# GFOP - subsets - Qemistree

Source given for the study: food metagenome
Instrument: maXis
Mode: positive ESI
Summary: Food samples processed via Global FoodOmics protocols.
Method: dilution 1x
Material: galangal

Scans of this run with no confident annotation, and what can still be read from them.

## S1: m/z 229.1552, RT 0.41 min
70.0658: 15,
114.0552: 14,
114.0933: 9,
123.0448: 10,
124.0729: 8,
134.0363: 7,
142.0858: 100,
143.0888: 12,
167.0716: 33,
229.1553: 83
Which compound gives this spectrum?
Tentatively Tmap, CC(C(=O)N1CCCC1C(=O)[O-])[N+](C)(C)C (C11H21N2O3, [M]+).
Assigned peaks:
- 229.1553: precursor
- 142.0858: C7H12NO2+ (loss of C4H9NO)
- 123.0448: C7H7O2+
- 114.0552: C5H8NO2+
- 70.0658: C4H8N+
Possible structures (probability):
- Tmap, CC(C(=O)N1CCCC1C(=O)[O-])[N+](C)(C)C as [M]+, p=0.65
- C[N+](C)(C)CCC(=O)N1CCCC1C(=O)O as [M]+ (in silico), p=0.03
- other, p=0.32

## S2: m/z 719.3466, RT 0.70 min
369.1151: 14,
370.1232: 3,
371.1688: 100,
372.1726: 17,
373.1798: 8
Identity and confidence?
Ranked ion formulas (unconfirmed): C32H56NaO16+ 0.16. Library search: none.

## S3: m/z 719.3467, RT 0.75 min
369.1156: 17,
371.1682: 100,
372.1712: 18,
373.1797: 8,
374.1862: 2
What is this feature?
Ranked ion formulas (unconfirmed): C32H56NaO16+ 0.13. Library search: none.

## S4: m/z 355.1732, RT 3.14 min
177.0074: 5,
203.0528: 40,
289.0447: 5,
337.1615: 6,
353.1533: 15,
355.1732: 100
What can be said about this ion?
Likely formula C16H28O7 ([M+Na]+, ion C16H28NaO7+).
Assigned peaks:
- 355.1732: precursor
- 337.1615: C16H26NaO6+ (loss of H2O)
- 203.0528: C6H12NaO6+
Possible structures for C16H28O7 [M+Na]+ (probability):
- CC(C)C1(OC2OC(CO)C(O)C(O)C2O)CC=C(CO)CC1, p=0.25
- p-Menth-1-ene-4,6-diol 4-glucoside, CC1=CCC(OC2OC(CO)C(O)C(O)C2O)(C(C)C)CC1O, p=0.06
- 6Z-8-Hydroxygeraniol 8-O-glucoside, CC(=CCCC(C)=CCOC1OC(CO)C(O)C(O)C1O)CO, p=0.06
- C=CC(C)(CCC=C(C)CO)OC1OC(CO)C(O)C(O)C1O, p=0.05
- other, p=0.58

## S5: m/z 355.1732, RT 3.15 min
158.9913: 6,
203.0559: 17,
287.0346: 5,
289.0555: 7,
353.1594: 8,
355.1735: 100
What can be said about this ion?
Tentative composition C16H28NaO7+. This scan alone may not settle the call.

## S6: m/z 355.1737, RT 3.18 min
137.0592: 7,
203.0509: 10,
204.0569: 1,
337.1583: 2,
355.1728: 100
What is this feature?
Tentative composition C16H28NaO7+. This scan alone may not settle the call.

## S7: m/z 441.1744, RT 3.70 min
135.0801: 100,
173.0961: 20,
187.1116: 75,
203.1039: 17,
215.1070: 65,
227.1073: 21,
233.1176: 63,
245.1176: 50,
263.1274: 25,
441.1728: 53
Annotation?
Likely formula C19H30O10 ([M+Na]+, ion C19H30NaO10+). This scan alone may not settle the call.
Assigned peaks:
- 441.1728: precursor
- 263.1274: C15H19O4+
- 233.1176: C14H17O3+
- 227.1073: C15H15O2+
- 215.1070: C14H15O2+
- 203.1039: C11H16NaO2+
- 187.1116: C13H15O+
- 173.0961: C12H13O+
- 135.0801: C9H11O+

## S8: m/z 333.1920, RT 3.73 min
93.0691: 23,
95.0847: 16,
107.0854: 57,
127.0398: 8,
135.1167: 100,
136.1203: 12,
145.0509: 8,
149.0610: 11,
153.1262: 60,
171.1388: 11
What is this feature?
Losses from the precursor: C6H10O5 to 171.1388. Small ions: 145.0509 C7H5N4+, 135.1167 C10H15+, 107.0854 C8H11+, 93.0691 C7H9+. Formula: undetermined. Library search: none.

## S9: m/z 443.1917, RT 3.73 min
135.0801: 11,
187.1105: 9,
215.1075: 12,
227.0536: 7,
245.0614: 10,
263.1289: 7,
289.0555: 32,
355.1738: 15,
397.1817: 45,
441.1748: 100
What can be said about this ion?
Ion formula C21H31O10+; adduct and structure open. This scan alone may not settle the call.

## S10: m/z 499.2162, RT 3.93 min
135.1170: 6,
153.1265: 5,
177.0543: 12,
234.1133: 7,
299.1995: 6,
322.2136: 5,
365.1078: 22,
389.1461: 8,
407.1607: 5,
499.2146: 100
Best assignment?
Likely formula C22H36O11 ([M+Na]+, ion C22H36NaO11+). This scan alone may not settle the call.
Assigned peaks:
- 499.2146: precursor
- 365.1078: C14H21O11+
- 322.2136: C19H30O4+•
- 299.1995: C20H27O2+
- 177.0543: C10H9O3+
- 153.1265: C10H17O+
- 135.1170: C10H15+

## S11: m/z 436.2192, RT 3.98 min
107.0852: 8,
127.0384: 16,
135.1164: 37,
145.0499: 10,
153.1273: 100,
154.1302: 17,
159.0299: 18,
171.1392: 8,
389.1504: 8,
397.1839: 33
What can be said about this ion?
Likely formula C19H30O10 ([M+NH4]+, ion C19H34NO10+). This scan alone may not settle the call.
Assigned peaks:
- 153.1273: C10H17O+
- 145.0499: C6H9O4+
- 135.1164: C10H15+
- 127.0384: C6H7O3+
- 107.0852: C8H11+
Possible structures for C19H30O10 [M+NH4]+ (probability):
- CC(C)C1=C(OC2OC(COC(=O)CC(=O)O)C(O)C(O)C2O)CC(C)(O)CC1, p=0.08
- CC(C)C1=CC(OC2OC(COC(=O)CC(=O)O)C(O)C(O)C2O)C(C)(O)CC1, p=0.07
- other, p=0.85

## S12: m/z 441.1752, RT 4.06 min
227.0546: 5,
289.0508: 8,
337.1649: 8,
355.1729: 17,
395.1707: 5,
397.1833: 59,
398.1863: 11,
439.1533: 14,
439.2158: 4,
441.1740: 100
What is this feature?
Likely formula C19H30O10 ([M+Na]+, ion C19H30NaO10+). This scan alone may not settle the call.
Assigned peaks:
- 441.1740: precursor
- 397.1833: C18H30NaO8+ (loss of CO2)
- 355.1729: C16H28NaO7+ (loss of C3H2O3)
- 337.1649: C18H25O6+
- 227.0546: C10H11O6+
Possible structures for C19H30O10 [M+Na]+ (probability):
- CC(C)C1=CC(OC2OC(COC(=O)CC(=O)O)C(O)C(O)C2O)C(C)(O)CC1, p=0.14
- C=CC(C)(O)CCC=C(C)COC1OC(COC(=O)CC(=O)O)C(O)C(O)C1O (in silico), p=0.04
- other, p=0.82

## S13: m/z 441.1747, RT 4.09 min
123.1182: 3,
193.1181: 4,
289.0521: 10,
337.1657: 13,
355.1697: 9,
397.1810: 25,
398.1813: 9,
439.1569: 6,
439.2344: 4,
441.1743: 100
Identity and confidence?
Ion formula C19H30NaO10+; adduct and structure open. This scan alone may not settle the call.

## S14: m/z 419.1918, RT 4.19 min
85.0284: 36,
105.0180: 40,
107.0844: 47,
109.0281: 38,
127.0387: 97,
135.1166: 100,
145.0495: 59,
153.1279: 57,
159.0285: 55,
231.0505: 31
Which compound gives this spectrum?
Likely formula C19H30O10 ([M+H]+, ion C19H31O10+).
Assigned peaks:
- 231.0505: C9H11O7+
- 159.0285: C6H7O5+
- 153.1279: C10H17O+
- 145.0495: C6H9O4+
- 135.1166: C10H15+
- 127.0387: C6H7O3+
- 109.0281: C6H5O2+
- 107.0844: C8H11+
- 105.0180: C3H5O4+
- 85.0284: C4H5O2+
Possible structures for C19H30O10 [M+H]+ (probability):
- CC(C)C1=CC(OC2OC(COC(=O)CC(=O)O)C(O)C(O)C2O)C(C)(O)CC1, p=0.13
- CC(C)C1=C(OC2OC(COC(=O)CC(=O)O)C(O)C(O)C2O)CC(C)(O)CC1, p=0.05
- other, p=0.82

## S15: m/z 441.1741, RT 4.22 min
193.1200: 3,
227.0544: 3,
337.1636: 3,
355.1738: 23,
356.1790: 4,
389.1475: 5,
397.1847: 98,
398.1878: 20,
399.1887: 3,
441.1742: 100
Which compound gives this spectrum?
Ion formula C19H30NaO10+; adduct and structure open. This scan alone may not settle the call.

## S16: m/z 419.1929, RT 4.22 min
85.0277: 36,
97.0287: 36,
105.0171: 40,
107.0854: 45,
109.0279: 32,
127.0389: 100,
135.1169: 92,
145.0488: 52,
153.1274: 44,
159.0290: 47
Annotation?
Likely formula C19H30O10 ([M+H]+, ion C19H31O10+).
Assigned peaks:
- 159.0290: C6H7O5+
- 153.1274: C10H17O+
- 145.0488: C6H9O4+
- 135.1169: C10H15+
- 127.0389: C6H7O3+
- 109.0279: C6H5O2+
- 107.0854: C8H11+
- 105.0171: C3H5O4+
- 97.0287: C5H5O2+
- 85.0277: C4H5O2+
Possible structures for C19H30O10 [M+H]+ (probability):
- CC(C)C1=CC(OC2OC(COC(=O)CC(=O)O)C(O)C(O)C2O)C(C)(O)CC1, p=0.13
- CC(C)C1=C(OC2OC(COC(=O)CC(=O)O)C(O)C(O)C2O)CC(C)(O)CC1, p=0.05
- other, p=0.82

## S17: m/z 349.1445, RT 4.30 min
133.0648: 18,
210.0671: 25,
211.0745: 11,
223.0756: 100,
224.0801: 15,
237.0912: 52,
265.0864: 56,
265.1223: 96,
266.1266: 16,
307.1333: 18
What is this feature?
Tentative composition C22H21O4+.
Assigned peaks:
- 307.1333: C20H19O3+ (loss of C2H2O)
- 265.1223: C18H17O2+ (loss of C4H4O2)
- 265.0864: C17H13O3+ (loss of C5H8O)
- 237.0912: C16H13O2+
- 223.0756: C15H11O2+
- 211.0745: C14H11O2+
- 210.0671: C14H10O2+•
- 133.0648: C9H9O+

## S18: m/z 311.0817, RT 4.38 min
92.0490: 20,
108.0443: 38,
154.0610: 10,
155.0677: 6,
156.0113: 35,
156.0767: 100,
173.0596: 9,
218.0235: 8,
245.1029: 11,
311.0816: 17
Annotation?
Likely Sulfadimethoxine, COc1cc(NS(=O)(=O)c2ccc(N)cc2)nc(OC)n1 (C12H14N4O4S, [M+H]+). Class: Benzene and substituted derivatives.
Assigned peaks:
- 311.0816: precursor
- 245.1029: C12H13N4O2+ (loss of H2O2S)
- 218.0235: C6H8N3O4S+ from *S(=O)(=O)Nc1cc(OC)nc(OC)n1
- 156.0767: C6H10N3O2+ from *Nc1cc(OC)nc(OC)n1
- 156.0113: C6H6NO2S+ from *S(=O)(=O)c1ccc(N)cc1
- 154.0610: C6H8N3O2+ from *Nc1cc(OC)nc(OC)n1
- 108.0443: C6H6NO+
- 92.0490: C6H6N+ from *c1ccc(N)cc1
Possible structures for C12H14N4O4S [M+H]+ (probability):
- Sulfadimethoxine, COc1cc(NS(=O)(=O)c2ccc(N)cc2)nc(OC)n1, p=0.79
- sulphamoprine, COc1cc(OC)nc(NS(=O)(=O)c2ccc(N)cc2)n1, p=0.09
- Sulfadoxine, COc1ncnc(NS(=O)(=O)c2ccc(N)cc2)c1OC, p=0.05
- other, p=0.07

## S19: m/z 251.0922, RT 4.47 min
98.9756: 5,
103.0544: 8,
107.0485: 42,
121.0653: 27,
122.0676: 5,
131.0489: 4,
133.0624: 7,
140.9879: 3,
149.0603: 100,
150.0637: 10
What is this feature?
Ion formula C13H15O5+; adduct and structure open. This scan alone may not settle the call.
Assigned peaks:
- 149.0603: C9H9O2+
- 121.0653: C8H9O+
- 107.0485: C7H7O+
- 103.0544: C8H7+

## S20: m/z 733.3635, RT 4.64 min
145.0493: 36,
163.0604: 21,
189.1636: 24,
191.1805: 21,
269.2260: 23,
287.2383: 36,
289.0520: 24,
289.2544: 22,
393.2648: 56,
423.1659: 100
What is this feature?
Tentative composition C35H57O16+. This scan alone may not settle the call.
Assigned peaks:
- 423.1659: C21H27O9+
- 269.2260: C20H29+
- 189.1636: C14H21+
- 163.0604: C6H11O5+
- 145.0493: C6H9O4+

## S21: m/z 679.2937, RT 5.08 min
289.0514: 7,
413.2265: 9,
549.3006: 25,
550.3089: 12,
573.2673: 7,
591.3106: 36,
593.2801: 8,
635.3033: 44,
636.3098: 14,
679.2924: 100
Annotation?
Ion formula C32H48NaO14+; adduct and structure open. This scan alone may not settle the call.

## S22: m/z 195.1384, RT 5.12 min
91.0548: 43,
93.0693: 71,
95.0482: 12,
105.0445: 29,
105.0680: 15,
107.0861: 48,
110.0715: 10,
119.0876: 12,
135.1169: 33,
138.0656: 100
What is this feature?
Ion formula C12H19O2+; adduct and structure open. This scan alone may not settle the call.
Assigned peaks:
- 135.1169: C10H15+ (loss of C2H4O2)
- 107.0861: C8H11+ (loss of C4H8O2)
- 95.0482: C6H7O+
- 93.0693: C7H9+
- 91.0548: C7H7+
Possible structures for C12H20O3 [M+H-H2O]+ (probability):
- CC(=O)OC1CC(C(C)(C)O)CC=C1C, p=0.17
- (2-hydroxy-2-methyl-5-prop-1-en-2-ylcyclohexyl) acetate, C=C(C)C1CCC(C)(O)C(OC(C)=O)C1, p=0.12
- other, p=0.71

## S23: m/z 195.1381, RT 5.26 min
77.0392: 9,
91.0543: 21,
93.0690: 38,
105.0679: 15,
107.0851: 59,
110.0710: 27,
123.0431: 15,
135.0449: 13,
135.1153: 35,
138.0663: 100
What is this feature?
Ion formula C12H19O2+; adduct and structure open. This scan alone may not settle the call.

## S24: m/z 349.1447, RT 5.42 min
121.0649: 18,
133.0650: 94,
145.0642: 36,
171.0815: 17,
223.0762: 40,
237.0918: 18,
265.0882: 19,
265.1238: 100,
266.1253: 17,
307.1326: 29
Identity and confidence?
Losses from the precursor: C2H2O to 307.1326. Small ions: 121.0649 C8H9O+. Formula: undetermined. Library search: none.

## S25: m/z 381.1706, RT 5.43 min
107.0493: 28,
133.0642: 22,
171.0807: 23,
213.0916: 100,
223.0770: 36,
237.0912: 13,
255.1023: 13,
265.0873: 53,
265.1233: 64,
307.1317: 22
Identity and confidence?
Likely formula C23H24O5 ([M+H]+, ion C23H25O5+).

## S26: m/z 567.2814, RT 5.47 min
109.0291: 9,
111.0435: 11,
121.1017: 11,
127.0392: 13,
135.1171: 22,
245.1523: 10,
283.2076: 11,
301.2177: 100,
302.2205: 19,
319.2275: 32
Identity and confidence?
Ion formula C29H43O11+; adduct and structure open.

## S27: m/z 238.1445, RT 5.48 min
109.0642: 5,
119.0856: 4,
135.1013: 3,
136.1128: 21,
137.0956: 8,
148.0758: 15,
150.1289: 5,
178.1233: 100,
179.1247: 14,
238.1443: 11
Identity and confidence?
Likely formula C13H19NO3 ([M+H]+, ion C13H20NO3+). This scan alone may not settle the call.
Assigned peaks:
- 238.1443: precursor
- 178.1233: C11H16NO+ (loss of C2H4O2)
- 148.0758: C9H10NO+ (loss of C4H10O2)
- 137.0956: C9H13O+
- 136.1128: C9H14N+
- 109.0642: C7H9O+

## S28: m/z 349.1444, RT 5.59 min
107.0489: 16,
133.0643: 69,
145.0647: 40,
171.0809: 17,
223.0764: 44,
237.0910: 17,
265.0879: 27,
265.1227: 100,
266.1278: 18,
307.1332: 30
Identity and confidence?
Tentative composition C22H21O4+.
Assigned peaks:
- 307.1332: C20H19O3+ (loss of C2H2O)
- 265.1227: C18H17O2+ (loss of C4H4O2)
- 237.0910: C16H13O2+
- 171.0809: C12H11O+
- 145.0647: C10H9O+
- 133.0643: C9H9O+
- 107.0489: C7H7O+

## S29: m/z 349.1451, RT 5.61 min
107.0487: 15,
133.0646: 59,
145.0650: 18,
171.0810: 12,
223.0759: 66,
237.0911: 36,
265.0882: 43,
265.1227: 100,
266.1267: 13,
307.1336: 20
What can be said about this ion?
Tentative composition C22H21O4+.
Assigned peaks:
- 265.1227: C18H17O2+ (loss of C4H4O2)
- 237.0911: C16H13O2+
- 223.0759: C15H11O2+
- 171.0810: C12H11O+
- 145.0650: C10H9O+
- 133.0646: C9H9O+
- 107.0487: C7H7O+

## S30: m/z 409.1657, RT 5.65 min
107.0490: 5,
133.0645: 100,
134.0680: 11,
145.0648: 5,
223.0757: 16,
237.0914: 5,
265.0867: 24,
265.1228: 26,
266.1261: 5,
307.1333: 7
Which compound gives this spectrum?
Formula: undetermined. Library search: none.

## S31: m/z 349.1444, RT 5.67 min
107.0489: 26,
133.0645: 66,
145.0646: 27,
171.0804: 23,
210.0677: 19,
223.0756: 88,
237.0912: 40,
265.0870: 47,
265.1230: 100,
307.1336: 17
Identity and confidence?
Tentative composition C22H21O4+.
Assigned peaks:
- 237.0912: C16H13O2+
- 223.0756: C15H11O2+
- 210.0677: C14H10O2+•
- 171.0804: C12H11O+
- 145.0646: C10H9O+
- 133.0645: C9H9O+
- 107.0489: C7H7O+

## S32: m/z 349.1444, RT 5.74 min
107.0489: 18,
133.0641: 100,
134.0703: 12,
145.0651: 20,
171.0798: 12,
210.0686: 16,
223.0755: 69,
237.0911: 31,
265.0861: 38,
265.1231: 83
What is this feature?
Tentative composition C22H21O4+.
Assigned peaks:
- 265.0861: C17H13O3+ (loss of C5H8O)
- 237.0911: C16H13O2+
- 223.0755: C15H11O2+
- 171.0798: C12H11O+
- 145.0651: C10H9O+
- 133.0641: C9H9O+
- 107.0489: C7H7O+

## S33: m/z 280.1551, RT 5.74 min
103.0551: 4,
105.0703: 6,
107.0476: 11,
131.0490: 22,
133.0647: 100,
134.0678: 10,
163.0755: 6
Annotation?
Likely formula C15H18O4 ([M+NH4]+, ion C15H22NO4+).
Assigned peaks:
- 163.0755: C10H11O2+
- 133.0647: C9H9O+
- 131.0490: C9H7O+
- 105.0703: C8H9+
Possible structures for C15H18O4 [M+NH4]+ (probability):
- CC=C(C)C(=O)OCC=Cc1ccc(OC)c(O)c1 (in silico), p=0.05
- COc1ccc(C=CCOC(=O)C=C(C)C)cc1O, p=0.04
- CC=C(C)C(=O)OCC=Cc1ccc(O)c(OC)c1, p=0.03
- other, p=0.88

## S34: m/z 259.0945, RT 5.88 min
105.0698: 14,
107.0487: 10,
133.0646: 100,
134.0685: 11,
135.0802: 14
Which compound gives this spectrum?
Likely formula C13H16O4 ([M+Na]+, ion C13H16NaO4+). Another ion of the same compound would help confirm this.
Assigned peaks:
- 135.0802: C9H11O+
- 133.0646: C9H9O+
- 107.0487: C7H7O+
- 105.0698: C8H9+
